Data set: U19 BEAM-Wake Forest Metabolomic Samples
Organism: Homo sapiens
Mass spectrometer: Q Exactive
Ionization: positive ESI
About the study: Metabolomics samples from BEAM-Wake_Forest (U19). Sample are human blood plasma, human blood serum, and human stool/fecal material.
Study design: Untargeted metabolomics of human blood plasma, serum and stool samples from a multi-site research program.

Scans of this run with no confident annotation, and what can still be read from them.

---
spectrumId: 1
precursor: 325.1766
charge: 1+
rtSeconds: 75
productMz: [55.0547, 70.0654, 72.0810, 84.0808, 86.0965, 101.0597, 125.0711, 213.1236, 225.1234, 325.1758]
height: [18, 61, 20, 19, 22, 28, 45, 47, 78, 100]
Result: Ion C16H25N2O5+, likely [M+H]+ of C16H24N2O5; structure open. A better scan would help confirm this. Confidence 0.76.
Assigned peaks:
- 55.0547: C4H7+
- 70.0654: C4H8N+
- 72.0810: C4H10N+
- 84.0808: C5H10N+
- 86.0965: C5H12N+
- 101.0597: C5H9O2+
- 125.0711: C6H9N2O+
- 213.1236: C10H17N2O3+ (loss of C6H8O2)
- 225.1234: C11H17N2O3+ (loss of C5H8O2)
- 325.1758: C16H25N2O5+ (precursor)

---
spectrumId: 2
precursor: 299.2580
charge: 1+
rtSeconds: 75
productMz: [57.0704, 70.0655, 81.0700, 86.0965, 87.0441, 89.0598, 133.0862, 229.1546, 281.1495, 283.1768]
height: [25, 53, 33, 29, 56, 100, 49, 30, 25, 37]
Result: Fragments with one fitting formula: 133.0862 C6H13O3+, 89.0598 C4H9O2+, 87.0441 C4H7O2+, 86.0965 C5H12N+, 81.0700 C6H9+, 70.0655 C4H8N+, 57.0704 C4H9+. Commonly read as 133.0862 (polyethylene glycol unit), 89.0598 (polyethylene glycol unit), 86.0965 (leucine or isoleucine immonium), though other structures fit. No confident formula. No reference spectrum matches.

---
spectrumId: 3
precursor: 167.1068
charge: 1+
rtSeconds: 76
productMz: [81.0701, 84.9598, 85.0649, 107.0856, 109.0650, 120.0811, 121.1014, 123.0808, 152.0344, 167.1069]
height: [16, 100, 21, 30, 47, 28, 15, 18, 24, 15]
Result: Losses from the precursor: CH2O2 to 121.1014, C2H4O2 to 107.0856. Fragments with one fitting formula: 123.0808 C8H11O+, 121.1014 C9H13+, 120.0811 C8H10N+, 109.0650 C7H9O+, 107.0856 C8H11+, 85.0649 C5H9O+, 81.0701 C6H9+. Commonly read as 120.0811 (phenylalanine immonium), though other structures fit. No confident formula. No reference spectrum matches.
